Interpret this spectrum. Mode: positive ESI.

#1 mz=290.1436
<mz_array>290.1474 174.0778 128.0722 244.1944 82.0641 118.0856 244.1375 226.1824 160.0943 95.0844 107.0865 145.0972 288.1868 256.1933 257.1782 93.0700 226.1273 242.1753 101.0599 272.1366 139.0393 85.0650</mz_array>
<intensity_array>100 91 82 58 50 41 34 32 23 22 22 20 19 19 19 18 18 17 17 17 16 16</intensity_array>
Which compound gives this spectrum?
Precursor loses CH2O2 to 244.1375, CH2O2 + H2O to 226.1273. Low-mass fragments fit 174.0778 C8H8N5+, 101.0599 C5H9O2+, 93.0700 C7H9+, 85.0650 C5H9O+. Formula: undetermined. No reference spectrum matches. Eluted at 2.9 min.

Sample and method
Organism: Homo sapiens
Instrument: maXis
Extract: 90% ethanol
Cesarean delivery: No
Clinical group: rotavirus vaccine responder
Material: stool
Treatment: antibiotic use: <6 months
Dataset: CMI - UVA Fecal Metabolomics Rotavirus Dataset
